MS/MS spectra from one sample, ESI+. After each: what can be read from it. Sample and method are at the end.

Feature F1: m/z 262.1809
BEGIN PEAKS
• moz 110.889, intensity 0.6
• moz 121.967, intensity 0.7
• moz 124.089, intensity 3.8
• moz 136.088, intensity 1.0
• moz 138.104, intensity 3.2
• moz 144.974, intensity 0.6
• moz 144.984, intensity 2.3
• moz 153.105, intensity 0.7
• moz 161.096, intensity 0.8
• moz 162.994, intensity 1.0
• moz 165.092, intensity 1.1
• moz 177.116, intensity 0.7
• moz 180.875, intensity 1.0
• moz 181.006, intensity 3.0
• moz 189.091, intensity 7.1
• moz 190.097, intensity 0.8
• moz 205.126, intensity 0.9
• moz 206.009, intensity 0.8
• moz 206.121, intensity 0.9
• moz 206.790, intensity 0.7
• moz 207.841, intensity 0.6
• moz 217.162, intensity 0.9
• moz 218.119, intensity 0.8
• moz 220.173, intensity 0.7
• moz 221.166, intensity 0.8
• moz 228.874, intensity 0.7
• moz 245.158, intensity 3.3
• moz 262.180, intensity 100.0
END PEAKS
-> Tentative composition C16H24NO2+. A better scan would help confirm this. Retention time: 7.7 min.

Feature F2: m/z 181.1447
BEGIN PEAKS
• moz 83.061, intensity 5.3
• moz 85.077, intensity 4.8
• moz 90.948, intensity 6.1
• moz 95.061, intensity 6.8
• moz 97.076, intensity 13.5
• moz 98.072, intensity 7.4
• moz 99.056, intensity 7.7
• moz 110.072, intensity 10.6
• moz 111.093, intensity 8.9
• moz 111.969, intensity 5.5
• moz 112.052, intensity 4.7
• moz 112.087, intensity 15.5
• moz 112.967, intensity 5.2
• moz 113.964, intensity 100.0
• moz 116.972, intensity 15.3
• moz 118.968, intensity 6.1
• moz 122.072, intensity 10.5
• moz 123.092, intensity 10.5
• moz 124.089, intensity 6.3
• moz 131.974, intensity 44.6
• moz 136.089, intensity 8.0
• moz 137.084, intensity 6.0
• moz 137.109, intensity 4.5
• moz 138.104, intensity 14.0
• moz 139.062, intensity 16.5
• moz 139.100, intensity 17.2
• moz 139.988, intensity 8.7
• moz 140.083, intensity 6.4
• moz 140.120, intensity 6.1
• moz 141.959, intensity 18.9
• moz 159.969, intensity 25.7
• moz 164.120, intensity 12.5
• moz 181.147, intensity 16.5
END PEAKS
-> Tentative composition C9H17N4+. This spectrum alone may not be enough to confirm it. Some main peaks are unassigned, so the spectrum may be mixed. Retention time: 6.7 min.

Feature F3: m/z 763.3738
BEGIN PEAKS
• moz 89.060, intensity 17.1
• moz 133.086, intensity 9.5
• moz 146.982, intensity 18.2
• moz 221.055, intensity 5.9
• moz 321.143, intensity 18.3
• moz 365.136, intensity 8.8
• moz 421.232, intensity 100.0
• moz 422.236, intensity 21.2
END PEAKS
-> Small ions: 133.086 C6H13O3+, 89.060 C4H9O2+. Possible markers: 89.060 (polyethylene glycol unit). Retention time: 5.3 min.

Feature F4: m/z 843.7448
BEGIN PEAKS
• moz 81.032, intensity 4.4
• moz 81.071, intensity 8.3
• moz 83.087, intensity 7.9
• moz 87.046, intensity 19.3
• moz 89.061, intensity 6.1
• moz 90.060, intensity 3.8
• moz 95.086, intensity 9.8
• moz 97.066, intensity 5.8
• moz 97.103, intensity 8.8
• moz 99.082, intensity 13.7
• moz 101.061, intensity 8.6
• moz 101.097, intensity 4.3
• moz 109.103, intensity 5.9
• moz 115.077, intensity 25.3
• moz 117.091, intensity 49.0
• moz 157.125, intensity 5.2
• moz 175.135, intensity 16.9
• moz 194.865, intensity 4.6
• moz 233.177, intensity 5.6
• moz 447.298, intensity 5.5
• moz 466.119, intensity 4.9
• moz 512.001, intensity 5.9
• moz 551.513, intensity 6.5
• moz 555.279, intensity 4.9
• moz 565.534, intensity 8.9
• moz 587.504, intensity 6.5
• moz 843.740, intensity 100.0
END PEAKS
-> Ion C52H100NaO6+, likely [M+Na]+ of C52H100O6; structure open. Retention time: 7.3 min.

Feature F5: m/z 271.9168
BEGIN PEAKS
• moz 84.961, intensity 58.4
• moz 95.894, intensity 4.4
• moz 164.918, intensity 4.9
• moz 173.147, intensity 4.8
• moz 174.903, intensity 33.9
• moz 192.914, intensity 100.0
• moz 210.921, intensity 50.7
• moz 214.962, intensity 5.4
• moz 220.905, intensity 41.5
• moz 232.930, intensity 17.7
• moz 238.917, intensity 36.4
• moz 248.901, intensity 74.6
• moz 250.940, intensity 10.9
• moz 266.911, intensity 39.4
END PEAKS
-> Likely inorganic or metal-containing ion. Retention time: 8.6 min.

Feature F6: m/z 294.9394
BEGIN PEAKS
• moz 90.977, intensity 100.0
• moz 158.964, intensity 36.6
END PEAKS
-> Likely inorganic or metal-containing ion. Retention time: 7.4 min.

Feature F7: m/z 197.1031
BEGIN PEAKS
• moz 83.062, intensity 23.2
• moz 85.030, intensity 16.4
• moz 85.077, intensity 28.8, label C4H9N2+
• moz 87.056, intensity 7.6
• moz 91.055, intensity 10.1
• moz 97.078, intensity 26.7
• moz 98.073, intensity 14.3
• moz 100.077, intensity 15.1
• moz 109.078, intensity 13.1
• moz 110.072, intensity 90.6, label C5H8N3+ (loss of C3H5NO2)
• moz 111.093, intensity 45.2
• moz 112.087, intensity 76.1, label C5H10N3+ (loss of C3H3NO2)
• moz 113.083, intensity 31.6, label C4H9N4+ (loss of C4H4O2)
• moz 113.109, intensity 14.1
• moz 114.104, intensity 17.7
• moz 117.034, intensity 16.7
• moz 124.088, intensity 10.0, label C6H10N3+ (loss of C2H3NO2)
• moz 126.068, intensity 14.4
• moz 126.104, intensity 9.7, label C6H12N3+ (loss of C2HNO2)
• moz 134.073, intensity 7.8
• moz 136.088, intensity 13.8
• moz 137.084, intensity 52.6
• moz 138.068, intensity 13.9
• moz 138.104, intensity 34.9
• moz 151.041, intensity 13.6
• moz 151.098, intensity 100.0, label C7H11N4+ (loss of CH2O2)
• moz 152.119, intensity 7.3
• moz 153.116, intensity 22.4
• moz 154.099, intensity 7.6
• moz 155.058, intensity 11.2
• moz 155.070, intensity 18.3, label C6H9N3O2+•
• moz 155.095, intensity 41.3
• moz 158.061, intensity 22.0
• moz 179.093, intensity 49.8, label C8H11N4O+ (loss of H2O)
• moz 179.132, intensity 19.9
• moz 197.106, intensity 22.6
END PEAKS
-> Ion C8H13N4O2+, likely [M+H]+ of C8H12N4O2; structure open. Retention time: 7.0 min.
Candidates for C8H12N4O2 [M+H]+, with the chance of each: 9% 2-acetamido-3-(1H-imidazol-5-yl)propanamide, CC(=O)NC(Cc1cnc[nH]1)C(N)=O; 6% N-acetyl-2-amino-3-(1H-imidazol-5-yl)propanamide, CC(=O)NC(=O)C(N)Cc1cnc[nH]1; 3% CC(=N)NC(Cc1cnc[nH]1)C(=O)O (in silico); 82% none of these

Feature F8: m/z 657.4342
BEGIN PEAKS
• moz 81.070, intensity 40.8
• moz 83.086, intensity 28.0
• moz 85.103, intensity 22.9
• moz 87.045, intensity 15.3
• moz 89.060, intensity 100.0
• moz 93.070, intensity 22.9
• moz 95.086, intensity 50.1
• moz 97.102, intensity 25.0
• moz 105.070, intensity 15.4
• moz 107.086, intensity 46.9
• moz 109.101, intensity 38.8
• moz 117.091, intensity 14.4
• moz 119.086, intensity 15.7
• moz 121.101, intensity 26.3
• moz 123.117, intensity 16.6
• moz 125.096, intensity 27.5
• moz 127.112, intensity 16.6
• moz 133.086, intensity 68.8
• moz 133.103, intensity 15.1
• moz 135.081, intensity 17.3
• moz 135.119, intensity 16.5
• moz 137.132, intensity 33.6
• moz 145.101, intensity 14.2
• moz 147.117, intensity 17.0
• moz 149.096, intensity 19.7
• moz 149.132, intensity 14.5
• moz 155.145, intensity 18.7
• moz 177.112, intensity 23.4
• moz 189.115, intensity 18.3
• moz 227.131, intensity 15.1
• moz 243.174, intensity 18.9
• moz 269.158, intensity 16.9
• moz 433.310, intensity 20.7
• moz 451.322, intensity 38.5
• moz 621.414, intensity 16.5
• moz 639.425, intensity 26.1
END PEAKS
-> Ranked ion formulas (unconfirmed): C39H61O8+ (score 0.85, explains 92%). If right, neutral C39H60O8, [M+H]+. Assuming C39H61O8+: main product ions: 639.425 C39H59O7+, 621.414 C39H57O6+, 451.322 C30H43O3+, 433.310 C30H41O2+, 243.174 C17H23O+, 149.132 C11H17+, 149.096 C10H13O+, 147.117 C11H15+, 145.101 C11H13+, 137.132 C10H17+, 127.112 C8H15O+, 123.117 C9H15+, 119.086 C9H11+, 117.091 C6H13O2+, 109.101 C8H13+, 107.086 C8H11+, 105.070 C8H9+, 97.102 C7H13+, 95.086 C7H11+, 93.070 C7H9+, 87.045 C4H7O2+, 83.086 C6H11+, 81.070 C6H9+. Mass differences fit H2O to 639.425, 2 H2O to 621.414. Retention time: 5.4 min.

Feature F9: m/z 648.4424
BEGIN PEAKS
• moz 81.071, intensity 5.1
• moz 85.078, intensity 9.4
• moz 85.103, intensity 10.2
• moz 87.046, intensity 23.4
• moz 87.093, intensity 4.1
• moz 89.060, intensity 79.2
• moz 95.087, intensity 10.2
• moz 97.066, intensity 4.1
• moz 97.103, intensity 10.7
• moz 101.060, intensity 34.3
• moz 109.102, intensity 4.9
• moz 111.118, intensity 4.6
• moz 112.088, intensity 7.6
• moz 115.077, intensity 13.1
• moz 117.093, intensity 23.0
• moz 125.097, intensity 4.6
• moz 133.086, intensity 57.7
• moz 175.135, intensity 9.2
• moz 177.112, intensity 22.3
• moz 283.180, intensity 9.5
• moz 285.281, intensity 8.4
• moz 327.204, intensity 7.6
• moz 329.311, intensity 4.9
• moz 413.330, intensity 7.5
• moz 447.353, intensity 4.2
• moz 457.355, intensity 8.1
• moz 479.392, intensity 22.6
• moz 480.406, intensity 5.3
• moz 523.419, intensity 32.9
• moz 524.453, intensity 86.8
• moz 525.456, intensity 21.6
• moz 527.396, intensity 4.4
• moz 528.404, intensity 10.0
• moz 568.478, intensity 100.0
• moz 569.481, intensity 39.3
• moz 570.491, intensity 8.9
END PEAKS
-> Mass differences fit HPO3 to 568.478. Small ions: 133.086 C6H13O3+, 101.060 C5H9O2+, 89.060 C4H9O2+. Possible markers: 133.086 (polyethylene glycol unit), 89.060 (polyethylene glycol unit). Retention time: 6.1 min.

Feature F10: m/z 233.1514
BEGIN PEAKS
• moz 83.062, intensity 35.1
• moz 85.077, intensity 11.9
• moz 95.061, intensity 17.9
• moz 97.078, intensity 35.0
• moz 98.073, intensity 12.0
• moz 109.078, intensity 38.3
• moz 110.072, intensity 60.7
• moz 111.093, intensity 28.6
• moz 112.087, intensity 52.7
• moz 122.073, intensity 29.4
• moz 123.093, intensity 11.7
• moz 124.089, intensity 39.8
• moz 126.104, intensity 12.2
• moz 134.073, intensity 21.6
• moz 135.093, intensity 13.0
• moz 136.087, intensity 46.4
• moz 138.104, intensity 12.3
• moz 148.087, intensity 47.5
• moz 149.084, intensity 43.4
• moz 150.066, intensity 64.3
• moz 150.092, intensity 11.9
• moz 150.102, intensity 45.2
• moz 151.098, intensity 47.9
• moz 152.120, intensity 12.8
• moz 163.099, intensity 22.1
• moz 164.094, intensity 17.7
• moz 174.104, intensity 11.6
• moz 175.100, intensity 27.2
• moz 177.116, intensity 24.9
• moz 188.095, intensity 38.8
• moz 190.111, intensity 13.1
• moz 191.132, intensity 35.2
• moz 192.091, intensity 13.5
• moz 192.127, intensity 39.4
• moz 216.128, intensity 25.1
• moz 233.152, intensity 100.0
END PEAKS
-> Tentative composition C11H17N6+. Another ion of the same compound would help confirm this. Retention time: 7.2 min.

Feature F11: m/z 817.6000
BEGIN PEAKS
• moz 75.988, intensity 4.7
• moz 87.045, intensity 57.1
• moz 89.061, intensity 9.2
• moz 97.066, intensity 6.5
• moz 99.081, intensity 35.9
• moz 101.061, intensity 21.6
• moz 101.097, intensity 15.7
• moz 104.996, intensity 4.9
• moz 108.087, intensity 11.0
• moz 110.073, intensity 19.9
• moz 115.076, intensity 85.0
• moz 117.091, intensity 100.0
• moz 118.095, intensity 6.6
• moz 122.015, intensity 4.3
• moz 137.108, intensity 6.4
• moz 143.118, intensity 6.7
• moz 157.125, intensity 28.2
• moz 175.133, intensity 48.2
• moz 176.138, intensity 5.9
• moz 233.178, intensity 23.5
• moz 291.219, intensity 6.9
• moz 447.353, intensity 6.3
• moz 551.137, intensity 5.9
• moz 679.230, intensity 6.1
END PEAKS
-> Small ions: 137.108 C8H13N2+, 117.091 C6H13O2+, 115.076 C6H11O2+, 99.081 C6H11O+, 87.045 C4H7O2+. Retention time: 6.7 min.

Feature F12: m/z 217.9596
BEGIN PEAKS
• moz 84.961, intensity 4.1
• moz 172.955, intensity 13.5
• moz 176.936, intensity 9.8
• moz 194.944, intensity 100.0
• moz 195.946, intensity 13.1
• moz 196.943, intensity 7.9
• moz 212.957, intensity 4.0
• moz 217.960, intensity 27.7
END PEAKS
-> Likely inorganic or metal-containing ion. Retention time: 9.0 min.

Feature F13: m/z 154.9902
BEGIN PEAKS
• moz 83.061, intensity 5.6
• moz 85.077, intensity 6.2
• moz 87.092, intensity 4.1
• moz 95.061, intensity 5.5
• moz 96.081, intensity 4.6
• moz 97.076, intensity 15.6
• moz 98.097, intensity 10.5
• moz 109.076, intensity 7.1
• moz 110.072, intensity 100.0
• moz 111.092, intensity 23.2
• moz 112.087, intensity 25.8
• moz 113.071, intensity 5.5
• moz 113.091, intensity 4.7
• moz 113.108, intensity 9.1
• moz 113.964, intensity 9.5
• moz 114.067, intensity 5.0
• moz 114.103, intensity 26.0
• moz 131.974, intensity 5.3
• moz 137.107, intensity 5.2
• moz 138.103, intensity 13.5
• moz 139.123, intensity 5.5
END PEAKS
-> Not annotated. Retention time: 6.1 min.

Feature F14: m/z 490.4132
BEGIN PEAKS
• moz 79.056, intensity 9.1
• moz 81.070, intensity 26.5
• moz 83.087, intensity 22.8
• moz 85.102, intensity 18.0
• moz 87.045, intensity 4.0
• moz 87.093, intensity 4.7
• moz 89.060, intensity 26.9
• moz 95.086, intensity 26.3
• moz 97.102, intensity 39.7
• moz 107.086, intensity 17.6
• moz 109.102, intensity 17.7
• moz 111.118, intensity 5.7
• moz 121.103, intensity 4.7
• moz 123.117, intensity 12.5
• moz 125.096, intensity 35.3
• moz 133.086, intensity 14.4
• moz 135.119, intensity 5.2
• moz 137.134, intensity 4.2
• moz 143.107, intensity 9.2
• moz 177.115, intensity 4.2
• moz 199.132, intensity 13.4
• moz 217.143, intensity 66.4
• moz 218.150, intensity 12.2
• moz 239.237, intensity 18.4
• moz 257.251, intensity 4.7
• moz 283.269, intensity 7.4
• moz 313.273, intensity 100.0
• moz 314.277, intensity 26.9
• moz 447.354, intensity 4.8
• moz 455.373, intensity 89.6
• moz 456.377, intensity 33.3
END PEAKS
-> Small ions: 143.107 C8H15O2+, 133.086 C6H13O3+, 123.117 C9H15+, 109.102 C8H13+, 107.086 C8H11+, 97.102 C7H13+, 95.086 C7H11+, 89.060 C4H9O2+, 85.102 C6H13+, 81.070 C6H9+. Possible markers: 89.060 (polyethylene glycol unit). Retention time: 5.9 min.

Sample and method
Source given for the study: environmental samples
Mass spectrometer: Q Exactive
Study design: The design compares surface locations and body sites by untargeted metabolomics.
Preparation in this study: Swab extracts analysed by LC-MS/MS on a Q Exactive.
Sample: area: driver; material: car surface swab
Data set: MS Human habitat Group 3
